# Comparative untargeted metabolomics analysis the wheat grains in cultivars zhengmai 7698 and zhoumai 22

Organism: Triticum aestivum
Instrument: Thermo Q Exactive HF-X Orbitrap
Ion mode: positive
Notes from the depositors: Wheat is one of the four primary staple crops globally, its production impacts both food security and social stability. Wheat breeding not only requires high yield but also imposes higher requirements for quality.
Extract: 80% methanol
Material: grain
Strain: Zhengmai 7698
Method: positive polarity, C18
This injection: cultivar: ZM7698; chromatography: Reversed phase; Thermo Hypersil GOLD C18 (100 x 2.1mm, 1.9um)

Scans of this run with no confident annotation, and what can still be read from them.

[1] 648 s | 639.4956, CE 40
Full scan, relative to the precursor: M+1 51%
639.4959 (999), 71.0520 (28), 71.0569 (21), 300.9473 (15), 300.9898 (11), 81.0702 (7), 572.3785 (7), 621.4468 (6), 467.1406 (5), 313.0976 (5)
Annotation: Tentative composition C39H68NaO5+. Another ion of the same compound would help confirm this.

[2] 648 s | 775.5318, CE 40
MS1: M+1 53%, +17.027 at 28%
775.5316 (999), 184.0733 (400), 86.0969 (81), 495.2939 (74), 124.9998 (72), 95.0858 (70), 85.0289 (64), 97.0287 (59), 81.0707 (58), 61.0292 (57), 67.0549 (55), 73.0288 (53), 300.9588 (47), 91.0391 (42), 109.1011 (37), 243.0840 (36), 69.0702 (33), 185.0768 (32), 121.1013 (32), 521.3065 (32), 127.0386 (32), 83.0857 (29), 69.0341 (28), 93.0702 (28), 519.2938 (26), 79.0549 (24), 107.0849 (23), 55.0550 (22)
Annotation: Fragments with one fitting formula: 121.1013 C9H13+, 109.1011 C8H13+, 97.0287 C5H5O2+, 95.0858 C7H11+, 93.0702 C7H9+, 91.0391 C3H7O3+, 86.0969 C5H12N+, 85.0289 C4H5O2+, 83.0857 C6H11+, 81.0707 C6H9+, 79.0549 C6H7+, 73.0288 C3H5O2+, 69.0702 C5H9+, 69.0341 C4H5O+, 67.0549 C5H7+, 61.0292 C2H5O2+, 55.0550 C4H7+.

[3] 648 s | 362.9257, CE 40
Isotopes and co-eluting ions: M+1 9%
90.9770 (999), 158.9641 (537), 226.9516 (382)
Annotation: Reads as inorganic or metal-containing ion.

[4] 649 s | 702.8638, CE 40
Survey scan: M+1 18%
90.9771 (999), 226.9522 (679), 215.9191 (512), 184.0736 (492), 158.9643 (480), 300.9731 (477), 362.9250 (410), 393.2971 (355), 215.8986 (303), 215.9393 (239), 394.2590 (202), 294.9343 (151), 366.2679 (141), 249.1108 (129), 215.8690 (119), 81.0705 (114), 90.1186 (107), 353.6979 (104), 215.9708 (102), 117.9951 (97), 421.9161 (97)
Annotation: Likely salt cluster ion: C10O10F15Na6+. This scan alone may not settle the call.

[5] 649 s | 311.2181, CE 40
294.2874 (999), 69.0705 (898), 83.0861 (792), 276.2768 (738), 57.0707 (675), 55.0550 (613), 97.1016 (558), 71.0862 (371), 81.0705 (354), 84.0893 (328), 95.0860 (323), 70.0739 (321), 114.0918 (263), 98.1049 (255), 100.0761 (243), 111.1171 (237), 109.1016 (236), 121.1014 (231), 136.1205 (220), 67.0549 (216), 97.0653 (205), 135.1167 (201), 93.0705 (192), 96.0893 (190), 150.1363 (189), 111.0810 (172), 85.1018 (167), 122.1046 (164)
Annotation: Tentative composition C16H32NaO4+. The spectrum may be mixed.
Assigned peaks: 135.1167 C10H15+; 121.1014 C9H13+; 111.1171 C8H15+; 111.0810 C7H11O+; 109.1016 C8H13+; 97.1016 C7H13+; 97.0653 C6H9O+; 95.0860 C7H11+; 93.0705 C7H9+; 85.1018 C6H13+; 83.0861 C6H11+; 81.0705 C6H9+; 71.0862 C5H11+; 69.0705 C5H9+; 67.0549 C5H7+; 57.0707 C4H9+; 55.0550 C4H7+

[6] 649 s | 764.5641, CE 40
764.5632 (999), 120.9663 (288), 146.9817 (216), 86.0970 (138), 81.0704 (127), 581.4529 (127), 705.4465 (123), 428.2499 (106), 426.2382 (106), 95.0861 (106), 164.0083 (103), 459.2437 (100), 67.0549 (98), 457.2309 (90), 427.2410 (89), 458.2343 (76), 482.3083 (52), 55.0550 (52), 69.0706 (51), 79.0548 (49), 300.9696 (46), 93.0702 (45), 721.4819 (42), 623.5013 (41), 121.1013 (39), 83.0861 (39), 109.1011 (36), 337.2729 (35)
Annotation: Fragments with one fitting formula: 121.1013 C9H13+, 109.1011 C8H13+, 95.0861 C7H11+, 93.0702 C7H9+, 86.0970 C5H12N+, 83.0861 C6H11+, 81.0704 C6H9+, 79.0548 C6H7+, 69.0706 C5H9+, 67.0549 C5H7+, 55.0550 C4H7+. The spectrum may be mixed.

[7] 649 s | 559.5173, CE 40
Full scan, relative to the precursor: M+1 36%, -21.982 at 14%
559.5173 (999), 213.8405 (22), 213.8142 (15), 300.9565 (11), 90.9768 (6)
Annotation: Reads as inorganic or metal-containing ion.

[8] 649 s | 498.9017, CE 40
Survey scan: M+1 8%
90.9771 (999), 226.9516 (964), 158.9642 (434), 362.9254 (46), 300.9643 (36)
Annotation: Likely salt cluster ion: C7H3O10F6Na6+.

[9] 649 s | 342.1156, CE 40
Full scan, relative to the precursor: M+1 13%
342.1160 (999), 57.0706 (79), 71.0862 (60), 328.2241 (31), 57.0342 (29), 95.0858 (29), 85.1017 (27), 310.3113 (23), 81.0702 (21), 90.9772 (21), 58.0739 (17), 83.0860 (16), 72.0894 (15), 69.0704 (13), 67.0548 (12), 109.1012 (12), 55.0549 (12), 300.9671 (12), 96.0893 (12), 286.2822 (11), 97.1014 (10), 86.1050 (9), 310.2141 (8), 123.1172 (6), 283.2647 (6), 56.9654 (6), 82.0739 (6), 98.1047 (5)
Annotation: Fragments with one fitting formula: 123.1172 C9H15+, 109.1012 C8H13+, 97.1014 C7H13+, 95.0858 C7H11+, 85.1017 C6H13+, 83.0860 C6H11+, 81.0702 C6H9+, 71.0862 C5H11+, 69.0704 C5H9+, 67.0548 C5H7+, 57.0706 C4H9+, 57.0342 C3H5O+, 55.0549 C4H7+.

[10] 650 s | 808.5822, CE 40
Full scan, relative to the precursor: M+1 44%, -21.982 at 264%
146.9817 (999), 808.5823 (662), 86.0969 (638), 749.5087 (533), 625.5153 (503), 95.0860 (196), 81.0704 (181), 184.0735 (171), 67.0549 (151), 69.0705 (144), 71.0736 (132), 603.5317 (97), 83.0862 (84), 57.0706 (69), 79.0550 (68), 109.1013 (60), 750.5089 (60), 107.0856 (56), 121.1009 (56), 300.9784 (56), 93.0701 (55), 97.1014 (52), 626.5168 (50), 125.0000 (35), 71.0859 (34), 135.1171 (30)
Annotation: Tentative composition C44H84NNaO8P+.
Assigned peaks: 808.5823 C44H84NNaO8P+ (precursor); 750.5089 C40H74NNaO8P+; 749.5087 C41H75NaO8P+; 603.5317 C37H72NaO4+; 146.9817 C2H5NaO4P+; 121.1009 C9H13+; 109.1013 C8H13+; 107.0856 C8H11+; 97.1014 C7H13+; 95.0860 C7H11+; 93.0701 C7H9+; 86.0969 C5H12N+; 83.0862 C6H11+; 81.0704 C6H9+; 79.0550 C6H7+; 69.0705 C5H9+; 67.0549 C5H7+; 57.0706 C4H9+

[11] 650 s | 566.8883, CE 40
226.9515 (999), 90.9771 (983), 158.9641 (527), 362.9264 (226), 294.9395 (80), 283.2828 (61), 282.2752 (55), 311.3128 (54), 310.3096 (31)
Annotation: Reads as inorganic or metal-containing ion.

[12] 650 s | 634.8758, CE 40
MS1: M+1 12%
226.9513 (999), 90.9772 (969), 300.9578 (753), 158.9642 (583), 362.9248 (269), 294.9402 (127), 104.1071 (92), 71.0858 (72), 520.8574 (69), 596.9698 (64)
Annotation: Reads as inorganic or metal-containing ion.

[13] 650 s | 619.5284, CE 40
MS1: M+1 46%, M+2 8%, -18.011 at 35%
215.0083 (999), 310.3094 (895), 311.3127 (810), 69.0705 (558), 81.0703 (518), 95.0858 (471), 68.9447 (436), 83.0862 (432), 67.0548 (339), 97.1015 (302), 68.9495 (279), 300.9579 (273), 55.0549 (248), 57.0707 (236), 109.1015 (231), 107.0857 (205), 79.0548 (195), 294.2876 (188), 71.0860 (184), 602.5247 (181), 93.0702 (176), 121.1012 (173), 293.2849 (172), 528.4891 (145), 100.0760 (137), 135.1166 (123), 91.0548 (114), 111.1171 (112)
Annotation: Tentative composition C39H71O5+. This scan alone may not settle the call.
Assigned peaks: 528.4891 C36H64O2+•; 293.2849 C20H37O+; 135.1166 C10H15+; 121.1012 C9H13+; 111.1171 C8H15+; 109.1015 C8H13+; 107.0857 C8H11+; 97.1015 C7H13+; 95.0858 C7H11+; 93.0702 C7H9+; 91.0548 C7H7+; 83.0862 C6H11+; 81.0703 C6H9+; 79.0548 C6H7+; 71.0860 C5H11+; 69.0705 C5H9+; 67.0548 C5H7+; 57.0707 C4H9+; 55.0549 C4H7+

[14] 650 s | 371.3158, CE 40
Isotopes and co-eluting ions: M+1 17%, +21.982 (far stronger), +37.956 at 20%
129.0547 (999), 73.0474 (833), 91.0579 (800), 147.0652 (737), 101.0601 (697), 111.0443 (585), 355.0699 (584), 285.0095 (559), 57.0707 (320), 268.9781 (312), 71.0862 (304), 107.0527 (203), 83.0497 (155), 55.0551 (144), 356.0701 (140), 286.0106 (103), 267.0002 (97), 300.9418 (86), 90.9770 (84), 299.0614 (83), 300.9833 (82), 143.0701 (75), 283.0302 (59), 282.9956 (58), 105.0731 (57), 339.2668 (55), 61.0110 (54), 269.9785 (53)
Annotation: [M+H]+ of C22H42O4; best candidate, uncertain: Di(2-ethylhexyl) adipate, CCCCC(CC)COC(=O)CCCCC(=O)OCC(CC)CCCC.
Assigned peaks: 147.0652 C6H11O4+; 143.0701 C7H11O3+; 129.0547 C6H9O3+; 111.0443 C6H7O2+; 101.0601 C5H9O2+; 83.0497 C5H7O+; 71.0862 C5H11+; 57.0707 C4H9+; 55.0551 C4H7+
Candidates for C22H42O4 [M+H]+, with the chance of each: Di(2-ethylhexyl) adipate, CCCCC(CC)COC(=O)CCCCC(=O)OCC(CC)CCCC, p=0.62; Dioctyl adipate, CCCCCCCCOC(=O)CCCCC(=O)OCCCCCCCC, p=0.09; none of these, p=0.29

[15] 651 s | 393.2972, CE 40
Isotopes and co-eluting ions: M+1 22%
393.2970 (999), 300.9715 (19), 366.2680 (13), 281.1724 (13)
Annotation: Tentative composition C22H42NaO4+.
